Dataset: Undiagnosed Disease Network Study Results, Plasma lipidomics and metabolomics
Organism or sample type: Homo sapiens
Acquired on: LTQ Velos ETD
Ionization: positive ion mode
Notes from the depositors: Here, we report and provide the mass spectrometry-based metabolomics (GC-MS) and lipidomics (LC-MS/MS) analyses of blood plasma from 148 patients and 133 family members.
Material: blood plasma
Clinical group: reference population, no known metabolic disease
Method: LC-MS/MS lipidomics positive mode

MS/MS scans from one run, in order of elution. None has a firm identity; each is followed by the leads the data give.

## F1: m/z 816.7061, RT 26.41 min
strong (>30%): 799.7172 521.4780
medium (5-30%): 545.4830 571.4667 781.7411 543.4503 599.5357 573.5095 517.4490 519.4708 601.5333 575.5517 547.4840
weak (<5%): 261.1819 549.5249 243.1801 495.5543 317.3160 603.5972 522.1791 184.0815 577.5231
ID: Ion formula probably C51H94NO6+.

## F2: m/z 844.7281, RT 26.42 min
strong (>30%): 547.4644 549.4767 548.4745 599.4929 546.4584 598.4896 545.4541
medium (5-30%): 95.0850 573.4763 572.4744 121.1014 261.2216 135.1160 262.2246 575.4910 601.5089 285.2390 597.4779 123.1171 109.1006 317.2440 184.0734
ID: Ion formula probably C53H96NO6+. The selected precursor is its M+2 isotope peak.

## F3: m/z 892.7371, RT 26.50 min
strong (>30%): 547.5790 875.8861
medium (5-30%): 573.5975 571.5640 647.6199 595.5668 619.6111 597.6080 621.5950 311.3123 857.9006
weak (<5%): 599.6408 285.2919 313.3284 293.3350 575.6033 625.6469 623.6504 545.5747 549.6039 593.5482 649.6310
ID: Ion formula probably C57H98NO6+.
Peaks: 621.5950 = C44H77O+ | 595.5668 = C38H75O4+ | 573.5975 = C40H77O+ | 571.5640 = C36H75O4+ | 547.5790 = C38H75O+

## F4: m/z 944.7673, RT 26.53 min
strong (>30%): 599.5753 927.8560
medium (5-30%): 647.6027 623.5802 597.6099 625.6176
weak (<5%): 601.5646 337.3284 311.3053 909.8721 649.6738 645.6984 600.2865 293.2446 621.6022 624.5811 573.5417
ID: Ion formula probably C61H102NO6+.
Peaks: 599.5753 = C41H75O2+

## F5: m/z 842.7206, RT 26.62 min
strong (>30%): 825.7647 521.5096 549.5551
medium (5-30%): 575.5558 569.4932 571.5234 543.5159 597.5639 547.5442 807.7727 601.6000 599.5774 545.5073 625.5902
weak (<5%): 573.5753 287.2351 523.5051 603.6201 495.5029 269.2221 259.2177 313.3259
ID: Ion formula probably C53H96NO6+.

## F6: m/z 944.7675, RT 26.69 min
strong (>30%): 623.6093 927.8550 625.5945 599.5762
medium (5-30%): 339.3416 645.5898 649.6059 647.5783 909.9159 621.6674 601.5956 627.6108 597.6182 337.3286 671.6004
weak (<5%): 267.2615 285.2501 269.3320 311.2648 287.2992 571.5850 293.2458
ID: Ion formula probably C61H102NO6+.

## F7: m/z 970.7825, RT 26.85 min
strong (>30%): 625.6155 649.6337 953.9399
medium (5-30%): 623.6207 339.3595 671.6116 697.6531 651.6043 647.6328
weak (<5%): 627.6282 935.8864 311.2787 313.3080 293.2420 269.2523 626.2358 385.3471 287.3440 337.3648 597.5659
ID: Ion formula probably C63H104NO6+. Estimated probability 0.65.
Peaks: 671.6116 = C48H79O+ | 651.6043 = C45H79O2+ | 647.6328 = C43H83O3+ | 627.6282 = C40H83O4+ | 625.6155 = C43H79NO+• | 339.3595 = C23H47O+

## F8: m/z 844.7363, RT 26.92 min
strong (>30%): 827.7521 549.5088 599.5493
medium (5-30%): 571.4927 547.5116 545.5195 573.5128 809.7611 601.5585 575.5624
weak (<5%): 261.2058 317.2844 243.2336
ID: Ion formula C53H98NO6+; adduct and structure open.

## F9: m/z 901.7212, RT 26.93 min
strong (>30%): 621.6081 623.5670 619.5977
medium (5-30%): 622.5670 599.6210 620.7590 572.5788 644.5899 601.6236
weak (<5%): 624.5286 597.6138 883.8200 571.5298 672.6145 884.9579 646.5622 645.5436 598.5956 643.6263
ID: Ion formula C57H98NaO6+; adduct and structure open. A better scan would help confirm this.

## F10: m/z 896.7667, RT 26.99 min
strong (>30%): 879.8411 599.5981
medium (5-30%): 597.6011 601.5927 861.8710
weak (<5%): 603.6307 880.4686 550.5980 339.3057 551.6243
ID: Ion formula probably C57H102NO6+. Much of the strong signal is not assigned to this ion.

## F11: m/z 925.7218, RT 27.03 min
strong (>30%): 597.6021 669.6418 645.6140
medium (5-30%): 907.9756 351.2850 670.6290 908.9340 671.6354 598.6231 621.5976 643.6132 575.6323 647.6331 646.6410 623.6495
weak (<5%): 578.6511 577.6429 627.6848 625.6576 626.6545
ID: Ion formula C59H98NaO6+; adduct and structure open. A better scan would help confirm this.

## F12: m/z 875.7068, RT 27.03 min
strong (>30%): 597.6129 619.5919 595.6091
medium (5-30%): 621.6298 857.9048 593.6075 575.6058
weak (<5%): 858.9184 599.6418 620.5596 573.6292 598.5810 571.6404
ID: Ion formula C55H96NaO6+; adduct and structure open. A better scan would help confirm this.

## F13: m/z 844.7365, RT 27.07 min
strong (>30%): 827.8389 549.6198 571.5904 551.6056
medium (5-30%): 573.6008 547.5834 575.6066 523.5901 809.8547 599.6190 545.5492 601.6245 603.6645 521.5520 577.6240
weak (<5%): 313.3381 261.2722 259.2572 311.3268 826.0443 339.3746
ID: Ion formula C53H98NO6+; adduct and structure open. A better scan would help confirm this.

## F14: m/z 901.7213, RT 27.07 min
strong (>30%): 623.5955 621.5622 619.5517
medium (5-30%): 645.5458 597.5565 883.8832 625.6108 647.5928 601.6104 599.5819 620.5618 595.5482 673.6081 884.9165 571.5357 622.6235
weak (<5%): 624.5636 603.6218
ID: C57H98NaO6+; most likely C57H98O6 as [M+Na]+. No structure assigned. Likely class: Glycerolipids. A better scan would help confirm this. Estimated probability 0.92.
Peaks: 645.5458 = C41H73O5+ | 625.6108 = C40H81O4+ | 623.5955 = C40H79O4+ | 621.5622 = C43H73O2+

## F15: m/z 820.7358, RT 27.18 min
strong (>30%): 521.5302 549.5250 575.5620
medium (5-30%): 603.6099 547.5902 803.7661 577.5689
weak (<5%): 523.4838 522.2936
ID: Ion formula C51H98NO6+; adduct and structure open. Likely class: Glycerolipids. A better scan would help confirm this. Estimated probability 0.98.
Peaks: 549.5250 = C36H69O3+ | 521.5302 = C35H69O2+
